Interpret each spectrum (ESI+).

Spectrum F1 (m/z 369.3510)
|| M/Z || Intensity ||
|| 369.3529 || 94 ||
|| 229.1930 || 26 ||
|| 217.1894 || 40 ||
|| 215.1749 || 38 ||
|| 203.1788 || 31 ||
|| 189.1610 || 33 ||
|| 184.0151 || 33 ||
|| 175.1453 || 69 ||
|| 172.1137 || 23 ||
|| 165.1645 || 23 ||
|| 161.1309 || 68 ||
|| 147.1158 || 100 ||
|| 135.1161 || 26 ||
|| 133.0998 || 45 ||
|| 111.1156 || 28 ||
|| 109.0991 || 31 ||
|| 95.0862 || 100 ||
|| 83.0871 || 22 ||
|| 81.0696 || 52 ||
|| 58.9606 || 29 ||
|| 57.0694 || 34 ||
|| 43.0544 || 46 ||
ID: The ion is C27H45+.

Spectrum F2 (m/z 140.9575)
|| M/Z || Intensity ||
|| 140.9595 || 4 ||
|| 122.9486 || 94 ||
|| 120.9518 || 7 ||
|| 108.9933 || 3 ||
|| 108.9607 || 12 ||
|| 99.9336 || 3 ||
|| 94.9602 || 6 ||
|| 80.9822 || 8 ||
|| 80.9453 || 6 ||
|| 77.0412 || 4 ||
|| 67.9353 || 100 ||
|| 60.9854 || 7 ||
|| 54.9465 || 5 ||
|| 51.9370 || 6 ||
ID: Reads as inorganic or metal-containing ion. Confidence 0.80.

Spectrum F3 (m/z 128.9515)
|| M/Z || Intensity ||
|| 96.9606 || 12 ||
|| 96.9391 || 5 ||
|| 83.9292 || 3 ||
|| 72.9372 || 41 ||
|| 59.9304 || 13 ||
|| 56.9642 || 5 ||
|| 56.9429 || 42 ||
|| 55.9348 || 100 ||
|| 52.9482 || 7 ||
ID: Reads as inorganic or metal-containing ion. Confidence 0.80.

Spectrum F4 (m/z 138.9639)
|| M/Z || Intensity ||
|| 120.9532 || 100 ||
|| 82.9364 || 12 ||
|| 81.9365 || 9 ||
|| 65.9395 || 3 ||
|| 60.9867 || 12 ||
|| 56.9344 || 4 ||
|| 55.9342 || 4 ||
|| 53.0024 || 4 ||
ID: Reads as inorganic or metal-containing ion. Confidence 0.80.

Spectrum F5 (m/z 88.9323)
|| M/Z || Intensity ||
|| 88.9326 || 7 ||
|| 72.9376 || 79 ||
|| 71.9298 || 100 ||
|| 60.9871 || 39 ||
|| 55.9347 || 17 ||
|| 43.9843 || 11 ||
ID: Reads as inorganic or metal-containing ion. Confidence 0.80.

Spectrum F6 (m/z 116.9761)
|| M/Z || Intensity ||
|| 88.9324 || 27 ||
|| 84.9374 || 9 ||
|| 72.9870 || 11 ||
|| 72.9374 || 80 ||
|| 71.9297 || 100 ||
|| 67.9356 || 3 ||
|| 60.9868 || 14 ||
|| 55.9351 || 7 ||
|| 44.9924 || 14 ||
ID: Reads as inorganic or metal-containing ion. Confidence 0.80.

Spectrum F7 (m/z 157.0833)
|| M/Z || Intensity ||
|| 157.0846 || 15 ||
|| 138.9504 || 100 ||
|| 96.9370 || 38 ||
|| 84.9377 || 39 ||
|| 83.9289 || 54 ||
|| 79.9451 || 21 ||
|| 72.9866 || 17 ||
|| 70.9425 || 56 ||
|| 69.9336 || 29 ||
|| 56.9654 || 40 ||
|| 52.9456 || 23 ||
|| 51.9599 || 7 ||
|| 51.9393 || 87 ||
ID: Reads as inorganic or metal-containing ion. Confidence 0.80.

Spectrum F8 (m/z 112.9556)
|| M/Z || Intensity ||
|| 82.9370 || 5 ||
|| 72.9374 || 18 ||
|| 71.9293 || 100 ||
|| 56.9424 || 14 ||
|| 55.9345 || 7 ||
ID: Reads as inorganic or metal-containing ion. Confidence 0.80.

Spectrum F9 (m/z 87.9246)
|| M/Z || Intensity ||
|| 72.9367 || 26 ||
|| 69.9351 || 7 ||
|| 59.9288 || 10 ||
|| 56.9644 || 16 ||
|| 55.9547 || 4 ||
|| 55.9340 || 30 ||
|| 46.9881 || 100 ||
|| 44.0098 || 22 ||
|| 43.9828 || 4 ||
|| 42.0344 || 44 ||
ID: Reads as inorganic or metal-containing ion. Confidence 0.80.

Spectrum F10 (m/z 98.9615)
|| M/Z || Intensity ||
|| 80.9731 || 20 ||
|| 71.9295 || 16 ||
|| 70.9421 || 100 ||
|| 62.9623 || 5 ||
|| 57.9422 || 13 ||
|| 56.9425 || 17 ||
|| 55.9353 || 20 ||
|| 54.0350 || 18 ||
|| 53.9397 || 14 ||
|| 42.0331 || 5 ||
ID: Reads as inorganic or metal-containing ion. Confidence 0.80.

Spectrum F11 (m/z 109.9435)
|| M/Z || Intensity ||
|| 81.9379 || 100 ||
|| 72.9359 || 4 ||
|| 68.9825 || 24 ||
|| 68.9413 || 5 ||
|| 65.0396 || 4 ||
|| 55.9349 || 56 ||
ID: Reads as inorganic or metal-containing ion. Confidence 0.80.

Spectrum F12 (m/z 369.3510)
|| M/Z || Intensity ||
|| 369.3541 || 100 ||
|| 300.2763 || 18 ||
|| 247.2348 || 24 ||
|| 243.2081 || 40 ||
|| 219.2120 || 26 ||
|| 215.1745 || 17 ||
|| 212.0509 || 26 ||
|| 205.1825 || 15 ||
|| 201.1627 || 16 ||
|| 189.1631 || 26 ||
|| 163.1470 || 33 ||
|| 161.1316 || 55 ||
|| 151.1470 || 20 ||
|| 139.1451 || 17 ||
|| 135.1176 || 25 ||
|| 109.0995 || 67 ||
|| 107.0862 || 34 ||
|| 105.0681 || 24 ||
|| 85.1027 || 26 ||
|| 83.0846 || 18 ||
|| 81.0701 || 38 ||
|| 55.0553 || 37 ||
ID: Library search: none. Formula: undetermined. Small ions: 163.1470 C12H19+, 161.1316 C12H17+, 151.1470 C11H19+, 135.1176 C10H15+, 107.0862 C8H11+, 83.0846 C6H11+, 81.0701 C6H9+.

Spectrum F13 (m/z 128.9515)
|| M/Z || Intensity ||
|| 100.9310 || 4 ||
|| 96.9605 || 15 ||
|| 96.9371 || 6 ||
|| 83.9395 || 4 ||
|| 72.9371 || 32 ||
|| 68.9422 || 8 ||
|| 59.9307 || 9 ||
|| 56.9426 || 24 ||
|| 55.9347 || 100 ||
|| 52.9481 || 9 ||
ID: Reads as inorganic or metal-containing ion. Confidence 0.80.

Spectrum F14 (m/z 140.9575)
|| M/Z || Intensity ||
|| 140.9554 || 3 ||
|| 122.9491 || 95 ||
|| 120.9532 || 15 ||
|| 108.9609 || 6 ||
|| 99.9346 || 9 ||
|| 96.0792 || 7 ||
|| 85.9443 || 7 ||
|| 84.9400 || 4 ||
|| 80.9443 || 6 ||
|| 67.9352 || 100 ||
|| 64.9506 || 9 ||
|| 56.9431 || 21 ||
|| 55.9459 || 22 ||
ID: Reads as inorganic or metal-containing ion. Confidence 0.80.

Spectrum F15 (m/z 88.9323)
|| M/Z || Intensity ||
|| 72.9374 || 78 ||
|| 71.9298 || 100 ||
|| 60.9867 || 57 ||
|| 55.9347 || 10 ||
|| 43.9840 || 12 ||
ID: Reads as inorganic or metal-containing ion. Confidence 0.80.

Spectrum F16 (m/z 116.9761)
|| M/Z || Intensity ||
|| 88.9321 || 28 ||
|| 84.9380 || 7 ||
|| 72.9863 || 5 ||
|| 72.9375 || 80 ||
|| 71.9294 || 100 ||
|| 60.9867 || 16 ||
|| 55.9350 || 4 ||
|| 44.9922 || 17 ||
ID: Reads as inorganic or metal-containing ion. Confidence 0.80.

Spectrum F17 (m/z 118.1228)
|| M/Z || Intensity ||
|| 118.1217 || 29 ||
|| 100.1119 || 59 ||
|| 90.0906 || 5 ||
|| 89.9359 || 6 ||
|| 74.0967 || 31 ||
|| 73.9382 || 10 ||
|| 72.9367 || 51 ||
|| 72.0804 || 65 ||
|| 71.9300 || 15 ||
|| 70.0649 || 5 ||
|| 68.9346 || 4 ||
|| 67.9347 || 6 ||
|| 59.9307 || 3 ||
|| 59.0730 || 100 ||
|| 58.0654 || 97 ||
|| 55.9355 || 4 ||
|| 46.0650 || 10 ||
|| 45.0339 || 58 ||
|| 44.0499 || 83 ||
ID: [M+H]+ of C6H15NO, probably N,N-Diethylethanolamine, CCN(CC)CCO. Confidence 0.78.
Peak assignments: 44.0499: C2H6N+ (C4H10O lost); 45.0339: C2H5O+ (C4H11N lost); 46.0650: C2H8N+ (C4H8O lost); 58.0654: C3H8N+ (C3H8O lost); 70.0649: C4H8N+ (C2H8O lost); 72.0804: C4H10N+ (C2H6O lost); 74.0967: C4H12N+ (C2H4O lost); 90.0906: C4H12NO+ (C2H4 lost); 100.1119: C6H14N+ (H2O lost); 118.1217: C6H16NO+ (precursor)
Structure candidates for C6H15NO [M+H]+, most likely first: N,N-Diethylethanolamine, CCN(CC)CCO (0.78); none of these (0.22)

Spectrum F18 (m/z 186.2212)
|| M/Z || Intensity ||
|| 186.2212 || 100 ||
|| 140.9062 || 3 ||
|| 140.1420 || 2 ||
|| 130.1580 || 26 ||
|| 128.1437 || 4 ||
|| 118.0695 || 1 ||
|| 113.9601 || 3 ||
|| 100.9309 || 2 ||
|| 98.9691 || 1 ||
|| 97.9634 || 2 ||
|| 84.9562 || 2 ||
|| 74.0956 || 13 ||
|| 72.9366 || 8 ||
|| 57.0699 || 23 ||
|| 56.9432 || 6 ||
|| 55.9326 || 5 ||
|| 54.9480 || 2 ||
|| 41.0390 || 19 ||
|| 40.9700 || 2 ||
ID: Ion formula probably C12H28N+. The call may need more than this one scan. Confidence 0.64.
Peak assignments: 41.0390: C3H5+; 57.0699: C4H9+; 74.0956: C4H12N+; 128.1437: C8H18N+ (C4H10 lost); 130.1580: C8H20N+ (C4H8 lost); 186.2212: C12H28N+ (precursor)

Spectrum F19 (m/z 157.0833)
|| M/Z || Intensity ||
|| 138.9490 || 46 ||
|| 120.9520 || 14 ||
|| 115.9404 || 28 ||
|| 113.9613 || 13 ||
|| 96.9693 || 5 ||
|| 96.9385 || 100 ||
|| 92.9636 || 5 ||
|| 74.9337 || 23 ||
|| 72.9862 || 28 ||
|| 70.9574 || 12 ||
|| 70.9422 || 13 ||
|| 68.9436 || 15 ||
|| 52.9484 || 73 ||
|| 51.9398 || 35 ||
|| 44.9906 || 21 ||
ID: Reads as inorganic or metal-containing ion. Confidence 0.80.

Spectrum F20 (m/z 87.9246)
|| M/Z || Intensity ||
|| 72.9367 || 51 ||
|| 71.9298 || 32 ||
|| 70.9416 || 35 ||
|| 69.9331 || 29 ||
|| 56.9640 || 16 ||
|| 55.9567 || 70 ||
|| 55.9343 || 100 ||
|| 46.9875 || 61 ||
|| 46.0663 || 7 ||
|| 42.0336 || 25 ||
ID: Reads as inorganic or metal-containing ion. Confidence 0.80.

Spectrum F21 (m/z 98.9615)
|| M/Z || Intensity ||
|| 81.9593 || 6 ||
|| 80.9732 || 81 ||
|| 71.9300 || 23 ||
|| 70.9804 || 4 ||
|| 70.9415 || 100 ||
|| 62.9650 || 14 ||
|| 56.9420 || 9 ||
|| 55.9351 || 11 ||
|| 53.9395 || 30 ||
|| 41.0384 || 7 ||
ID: Reads as inorganic or metal-containing ion. Confidence 0.80.

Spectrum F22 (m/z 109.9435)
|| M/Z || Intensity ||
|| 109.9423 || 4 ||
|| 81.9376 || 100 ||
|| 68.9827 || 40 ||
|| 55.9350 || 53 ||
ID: Reads as inorganic or metal-containing ion. Confidence 0.80.

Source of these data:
Species: Homo sapiens
Acquired on: 6545 Q-TOF LC/MS
Project: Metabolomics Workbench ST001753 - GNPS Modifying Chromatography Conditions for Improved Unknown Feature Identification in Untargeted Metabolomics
